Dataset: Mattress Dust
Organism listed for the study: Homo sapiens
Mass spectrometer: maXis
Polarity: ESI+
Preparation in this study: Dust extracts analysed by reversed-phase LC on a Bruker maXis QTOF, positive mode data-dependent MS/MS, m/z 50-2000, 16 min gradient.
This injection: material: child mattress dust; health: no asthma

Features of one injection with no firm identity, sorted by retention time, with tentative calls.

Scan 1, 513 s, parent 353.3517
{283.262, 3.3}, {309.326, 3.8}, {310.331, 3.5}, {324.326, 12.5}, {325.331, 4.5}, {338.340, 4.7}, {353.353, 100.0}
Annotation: Likely formula C22H44N2O ([M+H]+, ion C22H45N2O+).
Fragment ions: 309.326 = C20H41N2+ loss of C2H4O; 324.326 = C21H42NO+ loss of CH3N; 353.353 = C22H45N2O+ precursor
Structure candidates, most likely first: 2-(2-heptadecyl-4,5-dihydroimidazol-1-yl)ethanol, CCCCCCCCCCCCCCCCCC1=NCCN1CCO as [M+H]+ (0.43); CCCCCCCCCCCCCCCC1=NCC[N+]1(CC)CCO as [M]+ (0.04); other (0.53)

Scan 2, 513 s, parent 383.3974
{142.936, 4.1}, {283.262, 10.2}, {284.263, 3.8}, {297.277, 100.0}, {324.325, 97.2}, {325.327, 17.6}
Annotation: Ion formula C24H51N2O+; adduct and structure open. Much of the strong signal is not assigned to this ion.

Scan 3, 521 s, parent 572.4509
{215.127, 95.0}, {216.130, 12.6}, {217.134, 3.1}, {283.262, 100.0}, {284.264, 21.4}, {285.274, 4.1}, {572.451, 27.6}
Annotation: Tentative composition C32H62NO7+.
Fragment ions: 215.127 = C11H19O4+; 283.262 = C18H35O2+; 572.451 = C32H62NO7+ precursor
Structure candidates for C32H62NO7 [M]+, most likely first: CCCCCCCCCCCCCCCC(=O)OCC[N+](C)(CCO)CCOC(=O)CCCCCCCC(=O)O (in silico) (0.14); other (0.86)

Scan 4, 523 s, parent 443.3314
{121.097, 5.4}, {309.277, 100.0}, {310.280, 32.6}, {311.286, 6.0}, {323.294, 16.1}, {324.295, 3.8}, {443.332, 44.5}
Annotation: Tentative composition C25H45O6+. The selected precursor is its M+2 isotope peak.

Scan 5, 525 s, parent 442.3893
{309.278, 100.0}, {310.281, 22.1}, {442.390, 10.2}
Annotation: Tentative composition C26H52NO4+. A better scan would help confirm this.
Fragment ions: 309.278 = C20H37O2+ loss of C6H15NO2; 442.390 = C26H52NO4+ precursor

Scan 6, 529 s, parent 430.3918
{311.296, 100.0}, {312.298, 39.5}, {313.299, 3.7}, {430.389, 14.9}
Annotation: [M]+ of C25H52NO4; a weak lead is bis(2-hydroxyethyl)-methyl-(2-octadecanoyloxyethyl)azanium, CCCCCCCCCCCCCCCCCC(=O)OCC[N+](C)(CCO)CCO or something close to it.
Fragment ions: 311.296 = C20H39O2+ loss of C5H13NO2; 430.389 = C25H52NO4+ precursor
Structure candidates, most likely first: bis(2-hydroxyethyl)-methyl-(2-octadecanoyloxyethyl)azanium, CCCCCCCCCCCCCCCCCC(=O)OCC[N+](C)(CCO)CCO as [M]+ (0.62); 2-(2-prop-2-enoxyethoxy)ethyl octadecanoate, C=CCOCCOCCOC(=O)CCCCCCCCCCCCCCCCC as [M+NH4]+ (0.04); 2-[2-[2-(methylamino)ethoxy]ethoxy]ethyl octadecanoate, CCCCCCCCCCCCCCCCCC(=O)OCCOCCOCCNC as [M+H]+ (0.03); other (0.31)

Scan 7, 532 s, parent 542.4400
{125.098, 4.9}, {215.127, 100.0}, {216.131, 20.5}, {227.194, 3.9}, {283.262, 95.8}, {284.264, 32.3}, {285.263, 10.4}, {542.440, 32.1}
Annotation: Tentative composition C31H60NO6+.
Fragment ions: 125.098 = C8H13O+; 215.127 = C11H19O4+; 283.262 = C18H35O2+; 542.440 = C31H60NO6+ precursor
Structure candidates for C31H60NO6 [M]+, most likely first: CCCCCCCCCCCCCCCC(=O)OCC[N+](C)(C)CCOC(=O)CCCCCCCC(=O)O (in silico) (0.15); other (0.85)

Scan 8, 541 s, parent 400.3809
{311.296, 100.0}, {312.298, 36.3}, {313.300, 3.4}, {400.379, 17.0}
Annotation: [M]+ of C24H50NO3; a weak lead is 2-hydroxyethyl-dimethyl-(2-octadecanoyloxyethyl)azanium, CCCCCCCCCCCCCCCCCC(=O)OCC[N+](C)(C)CCO or something close to it.
Fragment ions: 311.296 = C20H39O2+ loss of C4H11NO; 400.379 = C24H50NO3+ precursor
Structure candidates for C24H50NO3 [M]+, most likely first: 2-hydroxyethyl-dimethyl-(2-octadecanoyloxyethyl)azanium, CCCCCCCCCCCCCCCCCC(=O)OCC[N+](C)(C)CCO (0.59); other (0.41)

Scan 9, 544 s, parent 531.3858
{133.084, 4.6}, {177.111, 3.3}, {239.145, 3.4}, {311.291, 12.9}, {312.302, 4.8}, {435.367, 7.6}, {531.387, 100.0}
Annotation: Likely formula C27H56O8 ([M+Na]+, ion C27H56NaO8+). Class: Organooxygen compounds. Another ion of the same compound would help confirm this.
Fragment ions: 311.291 = C20H39O2+; 435.367 = C24H51O6+ loss of C3H5NaO2; 531.387 = C27H56NaO8+ precursor

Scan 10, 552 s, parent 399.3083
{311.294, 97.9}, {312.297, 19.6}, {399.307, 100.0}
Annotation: [M+Na]+ of C21H44O5; a weak lead is 2-[2-[2-(2-tridecan-7-yloxyethoxy)ethoxy]ethoxy]ethanol, CCCCCCC(CCCCCC)OCCOCCOCCOCCO or something close to it. Class: Organooxygen compounds. Another ion of the same compound would help confirm this.
Fragment ions: 311.294 = C20H39O2+ loss of CH5NaO3; 399.307 = C21H44NaO5+ precursor

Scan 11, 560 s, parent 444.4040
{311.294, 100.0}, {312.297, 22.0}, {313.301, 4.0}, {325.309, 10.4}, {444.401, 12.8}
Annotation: Tentative composition C26H54NO4+.
Fragment ions: 311.294 = C20H39O2+ loss of C6H15NO2; 325.309 = C21H41O2+ loss of C5H13NO2; 444.401 = C26H54NO4+ precursor
Structure candidates for C26H54NO4 [M]+, most likely first: CCCCCCCCCCCCCCCCCC(=O)OCC[N+](C)(C)CCOCCO (in silico) (0.11); other (0.89)

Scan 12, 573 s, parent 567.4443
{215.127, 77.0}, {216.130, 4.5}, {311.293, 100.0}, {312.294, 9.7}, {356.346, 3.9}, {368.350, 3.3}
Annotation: Likely formula C30H62O9 ([M+H]+, ion C30H63O9+). A better scan would help confirm this.
Fragment ions: 215.127 = C11H19O4+; 311.293 = C20H39O2+
Structure candidates for C30H62O9 [M+H]+, most likely first: CCCCCCCCCCCCCCOCCOCCOCCOCCOCCOCCOCCOCCO (0.35); other (0.65)

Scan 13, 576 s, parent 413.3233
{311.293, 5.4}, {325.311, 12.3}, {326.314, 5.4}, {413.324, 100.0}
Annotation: [M+Na]+ of C22H46O5; a weak lead is 2-[2-[2-(2-tetradecoxyethoxy)ethoxy]ethoxy]ethanol, CCCCCCCCCCCCCCOCCOCCOCCOCCO or something close to it. Another ion of the same compound would help confirm this.
Fragment ions: 311.293 = C20H39O2+ loss of C2H7NaO3; 325.311 = C21H41O2+ loss of CH5NaO3; 413.324 = C22H46NaO5+ precursor

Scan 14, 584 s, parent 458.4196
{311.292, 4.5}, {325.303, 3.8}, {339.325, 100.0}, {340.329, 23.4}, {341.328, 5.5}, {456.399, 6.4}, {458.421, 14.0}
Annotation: Tentative formulas, best first: C27H56NO4+ 0.55. Assuming C27H56NO4+: peaks explained: 339.325 C22H43O2+, 311.292 C20H39O2+. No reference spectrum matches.

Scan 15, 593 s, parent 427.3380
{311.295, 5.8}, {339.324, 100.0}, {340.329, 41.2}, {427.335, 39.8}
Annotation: [M+Na]+ of C23H48O5; a weak lead is 2-[2-[2-(2-pentadecoxyethoxy)ethoxy]ethoxy]ethanol, CCCCCCCCCCCCCCCOCCOCCOCCOCCO or something close to it. Class: Organooxygen compounds. Another ion of the same compound would help confirm this.
Fragment ions: 311.295 = C20H39O2+ loss of C3H9NaO3; 339.324 = C22H43O2+ loss of CH5NaO3; 427.335 = C23H48NaO5+ precursor

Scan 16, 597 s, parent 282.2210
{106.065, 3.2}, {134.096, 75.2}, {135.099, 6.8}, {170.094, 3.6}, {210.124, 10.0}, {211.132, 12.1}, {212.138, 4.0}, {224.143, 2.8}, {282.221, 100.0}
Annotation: [M+H]+ of C20H27N; a weak lead is DBDPA, CC(C)(C)c1ccc(Nc2ccc(C(C)(C)C)cc2)cc1 or something close to it. A better scan would help confirm this.
Fragment ions: 106.065 = C7H8N+ loss of C13H20; 134.096 = C9H12N+ loss of C11H16; 282.221 = C20H28N+ precursor
Structure candidates for C20H27N [M+H]+, most likely first: DBDPA, CC(C)(C)c1ccc(Nc2ccc(C(C)(C)C)cc2)cc1 (0.40); N-phenyl-4-(2,4,4-trimethylpentan-2-yl)aniline, CC(C)(C)CC(C)(C)c1ccc(Nc2ccccc2)cc1 (0.03); CC(C)(C)c1ccc(CC(C)(C)c2ccc(N)cc2)cc1 (in silico) (0.03); other (0.54)

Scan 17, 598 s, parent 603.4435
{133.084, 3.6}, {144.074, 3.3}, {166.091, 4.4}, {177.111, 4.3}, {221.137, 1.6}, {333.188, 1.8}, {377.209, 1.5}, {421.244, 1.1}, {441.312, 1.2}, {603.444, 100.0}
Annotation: Likely formula C31H64O9 ([M+Na]+, ion C31H64NaO9+).
Fragment ions: 333.188 = C14H30NaO7+; 421.244 = C18H38NaO9+ loss of C13H26; 603.444 = C31H64NaO9+ precursor
Structure candidates for C31H64O9 [M+Na]+, most likely first: CCCCCCCCCCCCCCCOCCOCCOCCOCCOCCOCCOCCOCCO (0.28); CCCCCCCCCCCCCOCCOCCOCCOCCOCCOCCOCCOCCOCC (0.16); CCCCCCCCCCCCOCC(C)OCC(C)OCC(C)OCCOCCOCCOCCOCCO (0.04); other (0.52)

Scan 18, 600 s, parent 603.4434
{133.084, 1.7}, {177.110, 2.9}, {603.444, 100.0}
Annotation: Likely formula C31H64O9 ([M+Na]+, ion C31H64NaO9+). A better scan would help confirm this.
Structure candidates for C31H64O9 [M+Na]+, most likely first: CCCCCCCCCCCCCCCOCCOCCOCCOCCOCCOCCOCCOCCO (0.20); CCCCCCCCCCCCCOCCOCCOCCOCCOCCOCCOCCOCCOCC (0.12); CCCCCCCCCCCCOCC(C)OCC(C)OCC(C)OCCOCCOCCOCCOCCO (0.03); other (0.65)

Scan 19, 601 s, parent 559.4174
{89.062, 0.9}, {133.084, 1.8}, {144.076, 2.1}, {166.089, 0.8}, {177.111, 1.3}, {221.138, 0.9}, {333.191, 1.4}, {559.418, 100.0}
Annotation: Tentative composition C29H60NaO8+. Another ion of the same compound would help confirm this.
Fragment ions: 333.191 = C14H30NaO7+; 559.418 = C29H60NaO8+ precursor

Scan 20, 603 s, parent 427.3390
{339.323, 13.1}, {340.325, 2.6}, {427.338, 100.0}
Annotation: [M+Na]+ of C23H48O5; a weak lead is 2-[2-[2-(2-pentadecoxyethoxy)ethoxy]ethoxy]ethanol, CCCCCCCCCCCCCCCOCCOCCOCCOCCO or something close to it. Class: Organooxygen compounds. Another ion of the same compound would help confirm this.
Fragment ions: 339.323 = C22H43O2+ loss of CH5NaO3; 427.338 = C23H48NaO5+ precursor

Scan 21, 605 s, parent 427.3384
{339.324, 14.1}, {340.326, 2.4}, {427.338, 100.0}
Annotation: [M+Na]+ of C23H48O5; a weak lead is 2-[2-[2-(2-pentadecoxyethoxy)ethoxy]ethoxy]ethanol, CCCCCCCCCCCCCCCOCCOCCOCCOCCO or something close to it. Class: Organooxygen compounds. Another ion of the same compound would help confirm this.
Fragment ions: 339.324 = C22H43O2+ loss of CH5NaO3; 427.338 = C23H48NaO5+ precursor

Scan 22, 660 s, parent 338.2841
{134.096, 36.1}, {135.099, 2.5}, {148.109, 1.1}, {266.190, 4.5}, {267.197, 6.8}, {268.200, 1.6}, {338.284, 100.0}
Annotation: Likely CC(C)(C)CC(C)(C)c1ccc(Nc2ccc(C(C)(C)C)cc2)cc1 (C24H35N, [M+H]+).
Fragment ions: 134.096 = C9H12N+; 266.190 = C19H24N+ from *C(C)(C)c1ccc(Nc2ccc(C(C)(C)C)cc2)cc1; 338.284 = C24H36N+ precursor
Structure candidates for C24H35N [M+H]+, most likely first: CC(C)(C)CC(C)(C)c1ccc(Nc2ccc(C(C)(C)C)cc2)cc1 (0.75); other (0.25)
